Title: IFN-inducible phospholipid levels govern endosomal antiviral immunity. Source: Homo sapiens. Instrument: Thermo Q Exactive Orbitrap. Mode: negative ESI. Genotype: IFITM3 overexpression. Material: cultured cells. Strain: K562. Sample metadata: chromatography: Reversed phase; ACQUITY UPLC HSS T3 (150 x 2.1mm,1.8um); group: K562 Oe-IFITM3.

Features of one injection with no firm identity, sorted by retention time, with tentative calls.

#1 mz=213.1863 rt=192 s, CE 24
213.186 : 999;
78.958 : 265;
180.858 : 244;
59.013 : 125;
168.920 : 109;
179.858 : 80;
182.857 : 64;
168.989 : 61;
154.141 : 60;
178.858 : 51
Ion formula probably C13H25O2-. A better scan would help confirm this. The spectrum may be mixed.

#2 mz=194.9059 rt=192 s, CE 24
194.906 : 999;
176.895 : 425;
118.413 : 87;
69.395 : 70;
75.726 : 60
Likely inorganic or metal-containing ion. A better scan would help confirm this. Confidence 0.78.

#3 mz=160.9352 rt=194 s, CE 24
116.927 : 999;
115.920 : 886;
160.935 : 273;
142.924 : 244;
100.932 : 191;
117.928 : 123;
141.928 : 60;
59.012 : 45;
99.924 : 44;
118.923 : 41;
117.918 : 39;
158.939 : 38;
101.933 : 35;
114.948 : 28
Likely inorganic or metal-containing ion. Confidence 0.80.

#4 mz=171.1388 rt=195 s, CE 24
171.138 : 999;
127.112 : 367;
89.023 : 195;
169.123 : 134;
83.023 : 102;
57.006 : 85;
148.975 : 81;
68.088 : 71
Composition C10H19O2-; not identified further. A better scan would help confirm this. The spectrum may be mixed.

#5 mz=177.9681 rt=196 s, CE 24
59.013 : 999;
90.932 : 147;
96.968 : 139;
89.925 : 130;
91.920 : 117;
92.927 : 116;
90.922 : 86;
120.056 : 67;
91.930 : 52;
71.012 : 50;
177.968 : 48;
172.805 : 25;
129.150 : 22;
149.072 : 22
Likely inorganic or metal-containing ion. Confidence 0.80.

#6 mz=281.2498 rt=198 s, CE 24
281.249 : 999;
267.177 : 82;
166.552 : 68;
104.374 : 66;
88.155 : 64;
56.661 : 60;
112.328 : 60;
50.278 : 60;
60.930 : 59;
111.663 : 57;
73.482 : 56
Composition C18H33O2-; not identified further. A better scan would help confirm this.

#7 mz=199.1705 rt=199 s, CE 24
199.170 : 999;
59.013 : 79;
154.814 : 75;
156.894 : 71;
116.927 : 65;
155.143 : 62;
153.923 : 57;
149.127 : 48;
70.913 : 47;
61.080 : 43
Likely formula C12H24O2 ([M-H]-, ion C12H23O2-).

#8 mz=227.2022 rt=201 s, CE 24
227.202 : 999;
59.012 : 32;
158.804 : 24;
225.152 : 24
Ion formula probably C14H27O2-.

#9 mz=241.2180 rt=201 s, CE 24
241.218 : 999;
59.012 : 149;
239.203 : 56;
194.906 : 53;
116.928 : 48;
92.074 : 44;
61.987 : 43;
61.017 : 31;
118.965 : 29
Ion formula probably C15H29O2-. A better scan would help confirm this.

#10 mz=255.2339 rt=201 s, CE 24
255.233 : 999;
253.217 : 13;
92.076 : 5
Likely formula C16H32O2 ([M-H]-, ion C16H31O2-).

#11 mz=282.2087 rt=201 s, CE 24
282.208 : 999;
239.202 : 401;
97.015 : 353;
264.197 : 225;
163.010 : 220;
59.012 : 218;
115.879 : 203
Composition C16H28NO3-; not identified further.

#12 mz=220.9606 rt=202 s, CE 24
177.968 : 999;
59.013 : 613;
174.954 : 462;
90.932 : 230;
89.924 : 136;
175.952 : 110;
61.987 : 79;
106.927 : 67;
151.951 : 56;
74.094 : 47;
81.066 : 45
Likely inorganic or metal-containing ion. Confidence 0.80.

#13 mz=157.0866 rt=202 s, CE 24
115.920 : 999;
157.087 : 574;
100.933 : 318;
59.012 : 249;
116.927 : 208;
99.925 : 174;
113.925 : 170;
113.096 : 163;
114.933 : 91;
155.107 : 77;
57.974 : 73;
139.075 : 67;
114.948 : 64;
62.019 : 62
Not annotated. The spectrum may be mixed.

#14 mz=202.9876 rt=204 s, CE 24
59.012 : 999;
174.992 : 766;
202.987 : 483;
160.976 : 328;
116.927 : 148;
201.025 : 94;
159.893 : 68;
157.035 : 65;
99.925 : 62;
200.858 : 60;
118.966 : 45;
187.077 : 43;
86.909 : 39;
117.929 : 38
Mass differences fit CO to 174.992, C2H2O to 160.976. Candidate ion formulas, none certain: C3H9O6P2- (score 0.60, explains 48%). If right, neutral C3H10O6P2, [M-H]-. Under C3H9O6P2-: main product ions: 174.992 C2H9O5P2-, 160.976 CH7O5P2-, 59.012 C2H3O2-.

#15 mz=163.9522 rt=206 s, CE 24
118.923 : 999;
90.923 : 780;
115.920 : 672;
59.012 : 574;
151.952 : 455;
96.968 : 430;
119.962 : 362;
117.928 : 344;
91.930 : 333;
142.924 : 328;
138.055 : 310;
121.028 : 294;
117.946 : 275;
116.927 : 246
Likely inorganic or metal-containing ion. Confidence 0.80. The spectrum may be mixed.

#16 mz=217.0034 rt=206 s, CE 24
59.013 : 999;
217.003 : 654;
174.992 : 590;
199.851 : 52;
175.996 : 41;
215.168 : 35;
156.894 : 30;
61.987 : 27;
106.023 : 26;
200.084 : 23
Mass differences fit C2H2O to 174.992. Candidate ion formulas, none certain: C4H11O6P2- (score 0.66, explains 56%). If right, neutral C4H12O6P2, [M-H]-. Under C4H11O6P2-: main product ions: 174.992 C2H9O5P2-, 59.013 C2H3O2-.

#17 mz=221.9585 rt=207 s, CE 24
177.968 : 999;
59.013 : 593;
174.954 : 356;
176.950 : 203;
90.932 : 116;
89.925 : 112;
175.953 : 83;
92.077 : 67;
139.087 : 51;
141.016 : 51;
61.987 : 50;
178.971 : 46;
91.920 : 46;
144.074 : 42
Likely inorganic or metal-containing ion. Confidence 0.80.

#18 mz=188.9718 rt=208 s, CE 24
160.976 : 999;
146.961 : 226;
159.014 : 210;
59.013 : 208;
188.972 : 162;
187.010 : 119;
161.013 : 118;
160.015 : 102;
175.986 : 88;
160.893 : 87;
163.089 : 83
Mass differences fit CO to 160.976, C2H2O to 146.961.

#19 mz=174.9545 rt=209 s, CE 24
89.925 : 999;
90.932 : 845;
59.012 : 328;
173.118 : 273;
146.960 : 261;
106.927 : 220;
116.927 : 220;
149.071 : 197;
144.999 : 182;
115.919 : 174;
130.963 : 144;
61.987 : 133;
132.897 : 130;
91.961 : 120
Likely inorganic or metal-containing ion. Confidence 0.80.

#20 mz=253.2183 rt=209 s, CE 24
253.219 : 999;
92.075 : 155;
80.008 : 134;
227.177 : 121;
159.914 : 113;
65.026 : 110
Ion formula probably C16H29O2-.

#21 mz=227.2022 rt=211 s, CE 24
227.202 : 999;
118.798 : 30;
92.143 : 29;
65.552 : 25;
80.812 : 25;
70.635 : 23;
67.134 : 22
Ion formula probably C14H27O2-. A better scan would help confirm this.

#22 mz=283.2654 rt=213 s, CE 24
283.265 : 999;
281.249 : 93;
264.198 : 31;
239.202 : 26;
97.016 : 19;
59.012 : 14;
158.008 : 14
Likely formula C18H36O2 ([M-H]-, ion C18H35O2-).

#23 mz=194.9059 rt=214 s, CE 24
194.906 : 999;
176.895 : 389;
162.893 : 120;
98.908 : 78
Likely inorganic or metal-containing ion. A better scan would help confirm this. Confidence 0.78.

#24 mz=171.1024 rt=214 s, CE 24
171.102 : 999 C9H15O3- (precursor);
127.112 : 239 C8H15O- (CO2 lost);
89.023 : 160 C3H5O3- (C6H10 lost);
127.075 : 89 C7H11O2- (C2H4O lost);
168.988 : 89;
153.091 : 86 C9H13O2- (H2O lost);
59.012 : 78 C2H3O2-;
159.958 : 69;
71.877 : 58
Ion formula probably C9H15O3-. A better scan would help confirm this. Confidence 0.76. The spectrum may be mixed.

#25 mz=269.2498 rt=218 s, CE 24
269.249 : 999 C17H33O2- (precursor);
59.013 : 365 C2H3O2-;
267.236 : 101;
140.025 : 81;
59.015 : 75 C2H3O2-;
237.871 : 71;
125.936 : 60
Composition C17H33O2-; not identified further. A better scan would help confirm this. Confidence 0.95. The spectrum may be mixed.

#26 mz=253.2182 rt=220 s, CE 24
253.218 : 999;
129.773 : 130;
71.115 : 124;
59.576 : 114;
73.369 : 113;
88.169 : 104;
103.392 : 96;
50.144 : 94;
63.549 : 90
Ion formula probably C16H29O2-. A better scan would help confirm this.

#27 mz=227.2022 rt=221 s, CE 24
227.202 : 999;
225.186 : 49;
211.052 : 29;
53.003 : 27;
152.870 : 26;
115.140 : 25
Ion formula probably C14H27O2-.

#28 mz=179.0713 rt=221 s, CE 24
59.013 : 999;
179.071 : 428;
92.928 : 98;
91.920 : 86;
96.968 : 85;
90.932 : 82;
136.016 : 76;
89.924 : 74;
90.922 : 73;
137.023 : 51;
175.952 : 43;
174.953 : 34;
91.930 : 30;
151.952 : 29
Candidate ion formulas, none certain: C10H11O3- (score 0.82, explains 31%). If right, neutral C10H12O3, [M-H]-. Under C10H11O3-: peaks explained: 137.023 C7H5O3-, 59.013 C2H3O2-. The spectrum may be mixed.

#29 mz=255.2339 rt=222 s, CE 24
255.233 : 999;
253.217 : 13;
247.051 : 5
Composition C16H31O2-; not identified further. A better scan would help confirm this.
